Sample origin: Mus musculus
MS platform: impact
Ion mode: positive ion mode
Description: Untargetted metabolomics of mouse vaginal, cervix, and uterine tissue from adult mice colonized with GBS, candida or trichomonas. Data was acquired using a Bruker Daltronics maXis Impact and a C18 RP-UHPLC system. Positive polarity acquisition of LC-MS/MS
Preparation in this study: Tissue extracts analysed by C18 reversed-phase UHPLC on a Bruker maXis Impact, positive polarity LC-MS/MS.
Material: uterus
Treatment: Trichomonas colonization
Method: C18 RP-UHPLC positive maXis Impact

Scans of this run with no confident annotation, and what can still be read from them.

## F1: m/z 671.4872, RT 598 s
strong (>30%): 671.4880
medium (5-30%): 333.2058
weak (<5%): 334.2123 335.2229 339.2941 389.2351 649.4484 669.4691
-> C39H68NaO7+; most likely C39H68O7 as [M+Na]+. No structure assigned. This scan alone may not settle the call.
Peak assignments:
- m/z 389.2351 C23H33O5+
- m/z 671.4880 C39H68NaO7+ precursor

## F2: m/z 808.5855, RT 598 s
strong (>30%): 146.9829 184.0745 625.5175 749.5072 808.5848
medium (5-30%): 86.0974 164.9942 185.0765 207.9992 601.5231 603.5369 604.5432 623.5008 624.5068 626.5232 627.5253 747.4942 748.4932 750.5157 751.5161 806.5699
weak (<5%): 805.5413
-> The ion is C44H84NNaO8P+. This scan alone may not settle the call.
Peak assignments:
- m/z 86.0974 C5H12N+
- m/z 146.9829 C2H5NaO4P+
- m/z 207.9992 C3H8NNaO6P+
- m/z 749.5072 C41H75NaO8P+ loss of C3H9N
- m/z 808.5848 C44H84NNaO8P+ precursor

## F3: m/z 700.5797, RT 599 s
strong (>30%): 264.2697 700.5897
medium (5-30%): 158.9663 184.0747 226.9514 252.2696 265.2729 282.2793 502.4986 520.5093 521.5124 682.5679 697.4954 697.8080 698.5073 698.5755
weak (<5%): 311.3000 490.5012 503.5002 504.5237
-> Tentatively the lipid HexCer 34:1;O2 (C40H77NO8, [M+H]+).
Peak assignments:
- m/z 252.2696 C17H34N+
- m/z 264.2697 C18H34N+
- m/z 282.2793 C18H36NO+
- m/z 490.5012 C33H64NO+
- m/z 502.4986 C34H64NO+ loss of C6H14O7
- m/z 520.5093 C34H66NO2+ loss of C6H12O6
- m/z 682.5679 C40H76NO7+ loss of H2O

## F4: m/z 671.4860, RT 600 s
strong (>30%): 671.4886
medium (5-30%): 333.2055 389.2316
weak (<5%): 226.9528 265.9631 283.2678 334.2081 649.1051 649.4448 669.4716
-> Best ion formula, uncertain: C39H68NaO7+. This scan alone may not settle the call.

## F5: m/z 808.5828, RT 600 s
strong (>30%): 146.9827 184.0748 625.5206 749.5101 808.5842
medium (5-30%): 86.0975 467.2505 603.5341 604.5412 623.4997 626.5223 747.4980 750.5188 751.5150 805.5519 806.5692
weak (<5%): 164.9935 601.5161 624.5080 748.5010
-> Tentatively the lipid PC 38:6 (C46H80NO8P, [M+H]+). What was isolated is the M+2 isotope of that ion.

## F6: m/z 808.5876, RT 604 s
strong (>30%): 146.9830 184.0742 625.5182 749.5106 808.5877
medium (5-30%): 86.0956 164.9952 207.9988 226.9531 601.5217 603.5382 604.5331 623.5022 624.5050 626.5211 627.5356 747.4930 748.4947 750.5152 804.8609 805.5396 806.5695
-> Best ion formula, uncertain: C44H84NNaO8P+. This scan alone may not settle the call.
Peak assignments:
- m/z 86.0956 C5H12N+
- m/z 146.9830 C2H5NaO4P+
- m/z 207.9988 C3H8NNaO6P+
- m/z 749.5106 C41H75NaO8P+ loss of C3H9N
- m/z 808.5877 C44H84NNaO8P+ precursor

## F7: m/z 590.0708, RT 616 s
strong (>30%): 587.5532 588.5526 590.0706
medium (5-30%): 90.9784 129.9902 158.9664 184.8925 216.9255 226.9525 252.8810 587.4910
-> Likely inorganic or metal-containing ion. This scan alone may not settle the call.

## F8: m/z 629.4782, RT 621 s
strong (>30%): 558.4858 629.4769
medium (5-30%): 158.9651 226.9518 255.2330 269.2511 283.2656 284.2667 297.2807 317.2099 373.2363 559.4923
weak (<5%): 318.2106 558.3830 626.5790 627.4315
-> The ion is C37H66NaO6+.

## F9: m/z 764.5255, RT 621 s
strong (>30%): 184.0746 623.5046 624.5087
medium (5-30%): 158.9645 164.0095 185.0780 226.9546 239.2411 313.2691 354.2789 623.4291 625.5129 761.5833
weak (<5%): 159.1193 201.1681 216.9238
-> The ion is C43H75NO8P+.

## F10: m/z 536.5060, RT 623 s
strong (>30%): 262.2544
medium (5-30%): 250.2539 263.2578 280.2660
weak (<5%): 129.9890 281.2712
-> Tentatively the lipid Cer 34:2;O2 (C34H65NO3, [M+H]+).
Peak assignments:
- m/z 250.2539 C17H32N+
- m/z 262.2544 C18H32N+
- m/z 280.2660 C18H34NO+

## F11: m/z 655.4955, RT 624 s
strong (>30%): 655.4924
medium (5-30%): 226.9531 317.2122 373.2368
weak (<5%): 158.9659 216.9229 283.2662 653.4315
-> Best ion formula, uncertain: C39H68NaO6+.
Peak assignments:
- m/z 283.2662 C18H35O2+
- m/z 655.4924 C39H68NaO6+ precursor

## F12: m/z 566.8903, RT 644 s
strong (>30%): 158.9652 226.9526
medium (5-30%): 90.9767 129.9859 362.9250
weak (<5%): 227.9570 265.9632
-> Likely inorganic or metal-containing ion.

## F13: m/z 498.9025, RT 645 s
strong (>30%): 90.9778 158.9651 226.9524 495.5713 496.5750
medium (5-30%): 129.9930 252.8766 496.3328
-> Likely inorganic or metal-containing ion.

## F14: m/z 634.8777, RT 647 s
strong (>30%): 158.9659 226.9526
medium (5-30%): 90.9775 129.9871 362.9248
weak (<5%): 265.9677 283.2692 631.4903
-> Likely inorganic or metal-containing ion.

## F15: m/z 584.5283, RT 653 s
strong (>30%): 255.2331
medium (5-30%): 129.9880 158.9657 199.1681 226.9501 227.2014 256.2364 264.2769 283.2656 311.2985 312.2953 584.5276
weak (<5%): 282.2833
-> Ranked ion formulas (unconfirmed): C35H70NO5+ 0.47. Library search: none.

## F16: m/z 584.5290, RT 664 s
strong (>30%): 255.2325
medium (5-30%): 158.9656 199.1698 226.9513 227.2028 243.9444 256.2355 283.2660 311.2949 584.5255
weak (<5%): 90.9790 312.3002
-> Ranked ion formulas (unconfirmed): C35H70NO5+ 0.47. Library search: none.

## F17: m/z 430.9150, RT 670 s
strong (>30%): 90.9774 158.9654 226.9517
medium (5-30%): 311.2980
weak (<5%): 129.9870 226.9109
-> Reads as salt cluster ion (C6H6O12Na7+).

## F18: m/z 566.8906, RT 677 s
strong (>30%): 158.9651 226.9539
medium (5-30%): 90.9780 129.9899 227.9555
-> Likely inorganic or metal-containing ion.

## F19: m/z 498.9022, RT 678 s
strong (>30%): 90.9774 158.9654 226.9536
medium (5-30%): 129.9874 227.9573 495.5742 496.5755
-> Reads as salt cluster ion (C7H3O10F6Na6+).

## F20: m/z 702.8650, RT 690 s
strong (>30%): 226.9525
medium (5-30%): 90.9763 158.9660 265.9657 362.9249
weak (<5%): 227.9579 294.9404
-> Reads as salt cluster ion (C7H14O21P2Na9+). This scan alone may not settle the call.

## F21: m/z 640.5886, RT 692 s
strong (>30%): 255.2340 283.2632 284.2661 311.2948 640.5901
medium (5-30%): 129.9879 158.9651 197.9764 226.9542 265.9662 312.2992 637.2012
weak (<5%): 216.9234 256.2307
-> Ranked ion formulas (unconfirmed): C39H78NO5+ 0.55. If C39H78NO5+: fragments: 311.2948 C20H39O2+, 283.2632 C18H35O2+, 255.2340 C16H31O2+. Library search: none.

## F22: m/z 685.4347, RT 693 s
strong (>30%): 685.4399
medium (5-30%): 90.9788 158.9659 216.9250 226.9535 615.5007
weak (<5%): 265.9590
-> Best ion formula, uncertain: C42H63NaO4P+. This ion alone may not settle the call.
